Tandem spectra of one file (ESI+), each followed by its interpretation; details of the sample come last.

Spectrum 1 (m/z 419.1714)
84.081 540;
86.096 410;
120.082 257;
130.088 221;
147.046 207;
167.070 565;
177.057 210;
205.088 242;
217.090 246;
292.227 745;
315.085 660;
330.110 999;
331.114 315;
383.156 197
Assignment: Low-mass fragments fit 86.096 C5H12N+, 84.081 C5H10N+. RT 161 s.

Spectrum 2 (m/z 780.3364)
109.029 125 <C6H5O2+>;
121.028 216 <C7H5O2+>;
145.030 254;
147.044 147 <C9H7O2+>;
151.039 152 <C8H7O3+>;
162.055 640 <C9H8NO2+>;
177.055 999 <C10H9O3+>;
184.074 147 <C9H12O4+•>;
190.050 232 <C10H8NO3+>;
204.102 131 <C12H14NO2+>;
208.061 141 <C10H10NO4+>;
234.113 298 <C13H16NO3+>;
322.212 130 <C17H28N3O3+>;
780.336 283 <C40H50N3O13+ precursor>
Assignment: Ion formula probably C40H50N3O13+. Estimated probability 0.52. RT 159 s.

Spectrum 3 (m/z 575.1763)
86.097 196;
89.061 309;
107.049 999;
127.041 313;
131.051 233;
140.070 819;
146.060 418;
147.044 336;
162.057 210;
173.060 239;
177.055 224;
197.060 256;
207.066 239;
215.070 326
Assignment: Low-mass fragments fit 89.061 C4H9O2+, 86.097 C5H12N+. RT 162 s.

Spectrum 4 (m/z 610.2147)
81.034 82 <C5H5O+>;
85.029 101 <C4H5O2+>;
97.028 135 <C5H5O2+>;
99.044 53 <C5H7O2+>;
107.049 999 <C7H7O+>;
108.053 76;
109.028 116 <C6H5O2+>;
127.039 299 <C6H7O3+>;
145.050 159 <C6H9O4+>;
153.055 142 <C8H9O3+>;
279.086 215 <C14H15O6+>;
280.095 39;
297.096 171 <C14H17O7+>;
610.218 45 <C28H36NO14+ precursor>
Assignment: Ion formula probably C28H36NO14+. Estimated probability 0.70. RT 161 s.

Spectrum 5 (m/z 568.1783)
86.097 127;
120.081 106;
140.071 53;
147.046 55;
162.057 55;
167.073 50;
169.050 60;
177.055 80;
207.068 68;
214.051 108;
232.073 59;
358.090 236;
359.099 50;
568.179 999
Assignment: Low-mass fragments fit 120.081 C8H10N+, 86.097 C5H12N+. RT 160 s.

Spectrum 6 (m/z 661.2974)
146.061 31 <C9H8NO+>;
147.044 24 <C9H7O2+>;
162.055 79 <C9H8NO2+>;
175.041 31;
177.055 26 <C10H9O3+>;
190.050 25 <C10H8NO3+>;
207.065 47;
383.169 42;
425.178 31;
427.195 122;
428.201 31;
530.237 89;
531.239 30;
661.296 999 <C32H42N6NaO8+ precursor>
Assignment: Likely formula C32H42N6O8 ([M+Na]+, ion C32H42N6NaO8+). Class: Polypeptides. This ion alone may not settle the call. Estimated probability 0.89. RT 159 s.

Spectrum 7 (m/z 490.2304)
85.029 74 <C4H5O2+>;
86.096 66 <C5H12N+>;
97.029 48 <C5H5O2+>;
109.028 56 <C6H5O2+>;
120.081 55 <C8H10N+>;
127.039 89 <C6H7O3+>;
133.101 870 <C10H13+>;
136.076 52 <C8H10NO+>;
145.050 52 <C6H9O4+>;
162.057 42;
166.050 442 <C8H8NO3+>;
194.045 68 <C9H8NO4+>;
208.061 63 <C10H10NO4+>;
490.231 999 <C26H33N3NaO5+ precursor>
Assignment: Likely formula C26H33N3O5 ([M+Na]+, ion C26H33N3NaO5+). This scan alone may not settle the call. Estimated probability 0.75. RT 159 s.
Chance of each structure for C26H33N3O5 [M+Na]+: COc1cc(C=CC(=O)N(CCCCN)CCCNC(=O)C=Cc2ccc(O)cc2)ccc1O 0.06 | COc1cc(C=CC(=O)N(CCCN)CCCCNC(=O)C=Cc2ccc(O)cc2)ccc1O 0.04 | COc1cc(C=CC(=O)N(CCCCNCCCN)C(=O)C=Cc2ccc(O)cc2)ccc1O (in silico) 0.03 | COc1cc(C=CC(=O)NCCCCN(CCCN)C(=O)C=Cc2ccc(O)cc2)ccc1O 0.03 | COc1cc(C=CC(=O)NCCCN(CCCCN)C(=O)C=Cc2ccc(O)cc2)ccc1O 0.03 | other 0.81

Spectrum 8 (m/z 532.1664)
85.029 254 <C4H5O2+>;
97.028 136 <C5H5O2+>;
99.045 96 <C5H7O2+>;
103.039 311 <C4H7O3+>;
109.028 166 <C6H5O2+>;
127.039 456 <C6H7O3+>;
145.049 218 <C6H9O4+>;
162.055 123 <C9H8NO2+>;
163.060 113 <C6H11O5+>;
166.050 999 <C8H8NO3+>;
167.054 92;
194.045 154 <C9H8NO4+>;
207.066 143 <C11H11O4+>;
208.064 215
Assignment: Likely formula C22H29NO14 ([M+H]+, ion C22H30NO14+). Estimated probability 0.85. RT 163 s.

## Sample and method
Sample origin: Zea mays
MS platform: Q-Exactive
Preparation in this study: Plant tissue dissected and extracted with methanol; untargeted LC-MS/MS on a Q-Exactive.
Material: corn plant tissue
Extract: methanol
Treatment: untreated control
Study: Corn-Bacillus Interaction V
Repository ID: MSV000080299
